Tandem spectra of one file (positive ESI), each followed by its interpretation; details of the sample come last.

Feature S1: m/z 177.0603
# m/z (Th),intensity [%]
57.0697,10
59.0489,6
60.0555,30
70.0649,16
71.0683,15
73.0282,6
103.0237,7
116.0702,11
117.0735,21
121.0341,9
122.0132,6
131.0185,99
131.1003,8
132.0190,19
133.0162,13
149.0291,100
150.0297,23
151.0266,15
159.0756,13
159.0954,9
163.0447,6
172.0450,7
Mass differences fit C2H4 to 149.0291, C2H6O to 131.0185. RT 6.1 min.

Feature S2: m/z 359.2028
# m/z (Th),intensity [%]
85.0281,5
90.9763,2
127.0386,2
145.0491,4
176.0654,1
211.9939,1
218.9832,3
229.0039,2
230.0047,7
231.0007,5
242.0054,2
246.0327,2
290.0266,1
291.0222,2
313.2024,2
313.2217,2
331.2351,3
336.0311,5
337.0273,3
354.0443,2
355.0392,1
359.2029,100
By mass alone: 145.0491 C6H9O4+, 127.0386 C6H7O3+, 85.0281 C4H5O2+. RT 6.1 min.

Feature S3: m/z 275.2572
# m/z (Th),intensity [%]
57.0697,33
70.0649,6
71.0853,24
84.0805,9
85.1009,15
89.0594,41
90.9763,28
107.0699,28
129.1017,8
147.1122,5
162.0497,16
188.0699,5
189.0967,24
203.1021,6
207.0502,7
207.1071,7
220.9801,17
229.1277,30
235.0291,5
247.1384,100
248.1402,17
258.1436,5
Ion C16H35O3+, likely [M+H]+ of C16H34O3; structure open. Some main peaks are unassigned, so the spectrum may be mixed. RT 6.1 min.

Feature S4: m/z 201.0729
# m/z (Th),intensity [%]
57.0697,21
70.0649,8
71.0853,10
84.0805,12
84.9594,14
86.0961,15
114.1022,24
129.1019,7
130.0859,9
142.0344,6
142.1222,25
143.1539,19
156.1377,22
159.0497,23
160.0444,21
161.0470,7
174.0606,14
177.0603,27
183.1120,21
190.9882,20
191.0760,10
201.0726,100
By mass alone: 71.0853 C5H11+, 70.0649 C4H8N+, 57.0697 C4H9+. RT 6.1 min.

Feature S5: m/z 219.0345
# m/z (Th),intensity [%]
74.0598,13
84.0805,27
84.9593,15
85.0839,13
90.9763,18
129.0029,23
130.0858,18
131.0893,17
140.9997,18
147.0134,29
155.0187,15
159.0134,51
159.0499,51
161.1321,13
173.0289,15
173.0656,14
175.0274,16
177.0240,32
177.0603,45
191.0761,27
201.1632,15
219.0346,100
Mass differences fit C2H2O to 177.0240, CH2O2 to 173.0289, C2H4O2 to 159.0134, CH2O2 + H2O to 155.0187. RT 6.1 min.

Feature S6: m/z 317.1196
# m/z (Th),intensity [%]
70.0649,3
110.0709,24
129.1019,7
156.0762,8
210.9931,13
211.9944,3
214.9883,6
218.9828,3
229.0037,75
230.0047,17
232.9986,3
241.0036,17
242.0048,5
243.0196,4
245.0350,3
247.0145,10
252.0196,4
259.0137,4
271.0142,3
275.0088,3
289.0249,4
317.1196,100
Likely metal adduct ion. RT 6.1 min.

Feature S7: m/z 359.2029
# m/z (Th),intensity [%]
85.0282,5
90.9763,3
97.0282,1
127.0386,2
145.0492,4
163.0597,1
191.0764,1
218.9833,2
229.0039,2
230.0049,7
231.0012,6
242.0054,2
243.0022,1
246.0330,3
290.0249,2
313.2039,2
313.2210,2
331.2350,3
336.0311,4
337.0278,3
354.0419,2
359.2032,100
Tentative composition C16H32NaO7+. This ion alone may not settle the call. RT 6.1 min.

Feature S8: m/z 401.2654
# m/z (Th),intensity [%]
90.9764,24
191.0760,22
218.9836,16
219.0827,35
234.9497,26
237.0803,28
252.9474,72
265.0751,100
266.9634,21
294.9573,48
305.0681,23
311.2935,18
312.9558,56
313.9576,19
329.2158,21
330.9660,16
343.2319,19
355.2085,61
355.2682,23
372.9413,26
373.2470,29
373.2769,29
No confident match or formula. RT 6.1 min.

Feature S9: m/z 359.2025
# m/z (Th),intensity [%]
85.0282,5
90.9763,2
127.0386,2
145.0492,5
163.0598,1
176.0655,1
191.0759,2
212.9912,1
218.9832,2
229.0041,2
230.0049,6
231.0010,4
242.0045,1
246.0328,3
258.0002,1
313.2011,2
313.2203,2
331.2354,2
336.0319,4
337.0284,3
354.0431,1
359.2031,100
By mass alone: 163.0598 C6H11O5+, 145.0492 C6H9O4+, 127.0386 C6H7O3+, 85.0282 C4H5O2+. RT 6.1 min.

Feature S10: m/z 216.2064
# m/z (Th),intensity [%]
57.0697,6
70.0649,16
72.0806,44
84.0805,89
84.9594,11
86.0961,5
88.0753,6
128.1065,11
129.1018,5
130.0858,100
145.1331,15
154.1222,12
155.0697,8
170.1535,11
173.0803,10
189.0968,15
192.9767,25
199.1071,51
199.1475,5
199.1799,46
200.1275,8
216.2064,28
Ion C11H26N3O+, likely [M+H]+ of C11H25N3O; structure open. RT 6.1 min.
Peak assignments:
216.2064 = C11H26N3O+ precursor
199.1799 = C11H23N2O+ loss of NH3
170.1535 = C10H20NO+ loss of CH6N2
145.1331 = C7H17N2O+ loss of C4H9N
129.1018 = C6H13N2O+ loss of C5H13N
128.1065 = C7H14NO+ loss of C4H12N2
88.0753 = C4H10NO+
86.0961 = C5H12N+
84.0805 = C5H10N+
72.0806 = C4H10N+
70.0649 = C4H8N+
57.0697 = C4H9+

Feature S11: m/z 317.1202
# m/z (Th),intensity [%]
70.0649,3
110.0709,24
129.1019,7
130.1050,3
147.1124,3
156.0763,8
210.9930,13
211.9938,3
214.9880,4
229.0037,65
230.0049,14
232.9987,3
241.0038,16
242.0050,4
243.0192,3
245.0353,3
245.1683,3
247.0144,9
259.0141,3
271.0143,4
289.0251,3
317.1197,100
Likely metal adduct ion. RT 6.1 min.

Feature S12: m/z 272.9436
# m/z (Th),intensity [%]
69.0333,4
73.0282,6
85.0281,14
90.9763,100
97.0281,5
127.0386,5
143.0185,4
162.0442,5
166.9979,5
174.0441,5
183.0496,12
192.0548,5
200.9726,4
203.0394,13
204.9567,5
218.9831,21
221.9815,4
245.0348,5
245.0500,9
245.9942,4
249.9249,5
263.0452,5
Likely inorganic or metal-containing ion. This scan alone may not settle the call. RT 6.1 min.

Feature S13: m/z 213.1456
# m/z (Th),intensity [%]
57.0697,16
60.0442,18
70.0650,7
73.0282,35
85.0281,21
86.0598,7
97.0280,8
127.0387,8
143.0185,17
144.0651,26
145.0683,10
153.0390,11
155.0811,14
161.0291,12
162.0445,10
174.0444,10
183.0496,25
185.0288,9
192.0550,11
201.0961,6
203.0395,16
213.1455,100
By mass alone: 155.0811 C7H11N2O2+, 57.0697 C4H9+. RT 6.1 min.

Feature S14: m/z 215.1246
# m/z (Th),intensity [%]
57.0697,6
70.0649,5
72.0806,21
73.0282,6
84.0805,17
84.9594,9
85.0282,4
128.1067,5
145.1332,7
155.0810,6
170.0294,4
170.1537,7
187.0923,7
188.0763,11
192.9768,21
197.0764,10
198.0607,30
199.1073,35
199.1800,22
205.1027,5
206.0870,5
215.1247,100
Mass differences fit C2H4 to 187.0923. By mass alone: 155.0810 C7H11N2O2+, 145.1332 C7H17N2O+, 84.0805 C5H10N+, 72.0806 C4H10N+, 70.0649 C4H8N+, 57.0697 C4H9+. RT 6.1 min.

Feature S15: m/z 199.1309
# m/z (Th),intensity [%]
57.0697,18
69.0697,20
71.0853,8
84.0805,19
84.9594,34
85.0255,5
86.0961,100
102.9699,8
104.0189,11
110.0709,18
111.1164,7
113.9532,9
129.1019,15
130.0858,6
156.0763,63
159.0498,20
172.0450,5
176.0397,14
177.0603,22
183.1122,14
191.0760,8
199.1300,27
By mass alone: 156.0763 C6H10N3O2+, 130.0858 C6H12NO2+, 129.1019 C6H13N2O+, 111.1164 C8H15+, 110.0709 C5H8N3+, 71.0853 C5H11+, 69.0697 C5H9+, 57.0697 C4H9+. RT 6.1 min.

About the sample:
Organism or sample type: Archangium primigenium
Instrument: Orbitrap Fusion
Method: Orbitrap Fusion
Project: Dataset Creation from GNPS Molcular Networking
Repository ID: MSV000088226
